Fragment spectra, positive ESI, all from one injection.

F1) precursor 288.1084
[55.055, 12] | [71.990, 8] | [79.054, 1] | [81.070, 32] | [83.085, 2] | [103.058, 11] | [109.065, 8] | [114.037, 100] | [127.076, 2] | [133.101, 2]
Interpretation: Best ion formula, uncertain: C13H22NO2S2+. Retention 378 s.
Fragment ions: 55.055 = C4H7+; 71.990 = C2H2NS+; 81.070 = C6H9+; 103.058 = C5H11S+; 109.065 = C7H9O+; 114.037 = C5H8NS+

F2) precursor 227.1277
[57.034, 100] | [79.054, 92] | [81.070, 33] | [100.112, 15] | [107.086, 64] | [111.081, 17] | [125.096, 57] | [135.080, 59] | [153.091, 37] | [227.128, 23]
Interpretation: Ion C12H19O4+, likely [M+H]+ of C12H18O4; structure open. Retention 412 s.
Fragment ions: 57.034 = C3H5O+; 79.054 = C6H7+; 81.070 = C6H9+; 107.086 = C8H11+; 111.081 = C7H11O+; 125.096 = C8H13O+; 135.080 = C9H11O+; 153.091 = C9H13O2+; 227.128 = C12H19O4+ precursor

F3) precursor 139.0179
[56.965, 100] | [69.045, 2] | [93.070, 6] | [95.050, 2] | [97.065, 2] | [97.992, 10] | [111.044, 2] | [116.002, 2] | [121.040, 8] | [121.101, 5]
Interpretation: Reads as calcium adduct ion (CaC4H7N2O+). Retention 416 s.

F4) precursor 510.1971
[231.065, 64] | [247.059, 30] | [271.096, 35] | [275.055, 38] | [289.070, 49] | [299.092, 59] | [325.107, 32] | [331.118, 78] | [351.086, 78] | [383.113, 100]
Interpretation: Ion C24H32NO11+, likely [M+NH4]+ of C24H28O11; structure open. Retention 422 s.
Chance of each structure for C24H28O11 [M+NH4]+: 18% COC(=O)C1C(O)c2cc(OC)c(O)c(OC)c2C(c2cc(OC)c(O)c(OC)c2)C1C(=O)OC; 82% something else
Fragment ions: 231.065 = C13H11O4+; 271.096 = C16H15O4+; 275.055 = C14H11O6+; 289.070 = C15H13O6+; 299.092 = C17H15O5+; 331.118 = C18H19O6+; 383.113 = C21H19O7+

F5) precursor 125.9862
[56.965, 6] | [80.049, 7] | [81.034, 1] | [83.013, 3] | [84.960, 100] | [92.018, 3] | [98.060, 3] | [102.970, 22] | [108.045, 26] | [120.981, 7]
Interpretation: Reads as calcium adduct ion (CaC3H4NO2+). Retention 423 s.

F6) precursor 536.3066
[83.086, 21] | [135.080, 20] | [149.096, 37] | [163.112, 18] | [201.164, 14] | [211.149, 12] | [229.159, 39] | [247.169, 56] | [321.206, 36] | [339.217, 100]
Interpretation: A weak lead: MGMG 16:3;O2, C25H42O11, [M+NH4]+. Retention 433 s.
Fragment ions: 83.086 = C6H11+; 135.080 = C9H11O+; 149.096 = C10H13O+; 163.112 = C11H15O+; 201.164 = C15H21+; 211.149 = C16H19+; 229.159 = C16H21O+; 247.169 = C16H23O2+; 339.217 = C19H31O5+

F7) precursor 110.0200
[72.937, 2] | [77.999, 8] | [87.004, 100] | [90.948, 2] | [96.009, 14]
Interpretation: Reads as magnesium adduct ion (MgC2H4N3O+). Retention 447 s.

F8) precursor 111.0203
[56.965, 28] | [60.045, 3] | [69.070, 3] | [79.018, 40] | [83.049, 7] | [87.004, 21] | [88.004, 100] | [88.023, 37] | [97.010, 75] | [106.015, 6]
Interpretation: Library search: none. Formula: undetermined. Retention 450 s.

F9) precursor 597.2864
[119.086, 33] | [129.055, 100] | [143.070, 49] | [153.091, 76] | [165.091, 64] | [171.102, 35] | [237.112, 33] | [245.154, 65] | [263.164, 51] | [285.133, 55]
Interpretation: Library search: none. Candidate ion formulas, none certain: C25H45N2O14+ 0.36. By mass alone: 171.102 C9H15O3+, 165.091 C10H13O2+, 143.070 C7H11O3+, 129.055 C6H9O3+, 119.086 C9H11+. Retention 454 s.

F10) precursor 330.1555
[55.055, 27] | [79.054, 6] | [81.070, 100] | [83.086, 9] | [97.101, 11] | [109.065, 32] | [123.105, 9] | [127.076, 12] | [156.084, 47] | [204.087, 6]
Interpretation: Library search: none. Candidate ion formulas, none certain: C16H28NO2S2+ 0.81. The first would be C16H27NO2S2 as [M+H]+. Under C16H28NO2S2+: peaks explained: 204.087 C9H18NS2+, 156.084 C8H14NS+, 127.076 C7H11O2+, 109.065 C7H9O+, 97.101 C7H13+, 83.086 C6H11+, 81.070 C6H9+, 79.054 C6H7+, 55.055 C4H7+. Retention 457 s.

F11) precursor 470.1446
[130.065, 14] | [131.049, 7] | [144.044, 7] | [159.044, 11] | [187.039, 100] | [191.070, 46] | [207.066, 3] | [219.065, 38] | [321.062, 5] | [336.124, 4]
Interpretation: Best ion formula, uncertain: C24H24NO9+. This ion alone may not settle the call. Retention 457 s.
Fragment ions: 130.065 = C9H8N+; 131.049 = C9H7O+; 144.044 = C9H6NO+; 159.044 = C10H7O2+; 187.039 = C11H7O3+; 191.070 = C11H11O3+; 219.065 = C12H11O4+

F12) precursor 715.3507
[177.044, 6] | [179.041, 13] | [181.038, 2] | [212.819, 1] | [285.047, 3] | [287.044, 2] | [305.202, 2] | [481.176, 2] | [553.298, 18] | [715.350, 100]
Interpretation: Best ion formula, uncertain: C33H56NaO15+. This ion alone may not settle the call. Retention 479 s.

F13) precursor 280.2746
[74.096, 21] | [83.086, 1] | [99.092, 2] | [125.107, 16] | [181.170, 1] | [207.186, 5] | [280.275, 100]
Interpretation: Ion C17H34N3+, likely [M+H]+ of C17H33N3; structure open. Likely class: Organonitrogen compounds. Retention 493 s.
Chance of each structure for C17H33N3 [M+H]+: 34% 2,3-dicyclohexyl-1,1-diethylguanidine, CCN(CC)C(=NC1CCCCC1)NC1CCCCC1; 66% something else
Fragment ions: 74.096 = C4H12N+; 83.086 = C6H11+; 99.092 = C5H11N2+; 125.107 = C7H13N2+; 207.186 = C13H23N2+; 280.275 = C17H34N3+ precursor

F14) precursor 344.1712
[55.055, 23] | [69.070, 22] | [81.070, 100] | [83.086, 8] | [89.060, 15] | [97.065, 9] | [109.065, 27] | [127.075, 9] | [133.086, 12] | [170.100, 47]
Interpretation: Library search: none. Formula: undetermined. By mass alone: 133.086 C6H13O3+, 127.075 C7H11O2+, 109.065 C7H9O+, 97.065 C6H9O+, 89.060 C4H9O2+, 83.086 C6H11+, 81.070 C6H9+, 69.070 C5H9+, 55.055 C4H7+. Retention 493 s.

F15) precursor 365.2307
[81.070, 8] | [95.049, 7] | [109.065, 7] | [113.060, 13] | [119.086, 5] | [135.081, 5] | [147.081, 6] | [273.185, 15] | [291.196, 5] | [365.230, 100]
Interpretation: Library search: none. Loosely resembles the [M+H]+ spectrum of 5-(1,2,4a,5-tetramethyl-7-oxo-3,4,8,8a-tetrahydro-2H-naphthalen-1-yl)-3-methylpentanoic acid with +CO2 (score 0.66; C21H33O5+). Formula: undetermined. By mass alone: 135.081 C9H11O+, 119.086 C9H11+, 113.060 C6H9O2+, 109.065 C7H9O+, 95.049 C6H7O+, 81.070 C6H9+. Retention 505 s.

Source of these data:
Sample origin: Arabidopsis thaliana
MS platform: Q Exactive
Study design: Kava (Piper methysticum) styrylpyrone synthases SPS1 and SPS2 and chalcone synthase CHS were expressed in the Arabidopsis thaliana tt4-2 mutant background. Metabolite profiles of independent transgenic lines are compared with the tt4-2 mutant and wild-type Columbia.
Genotype: tt4-2 mutant expressing kava SPS2
Project: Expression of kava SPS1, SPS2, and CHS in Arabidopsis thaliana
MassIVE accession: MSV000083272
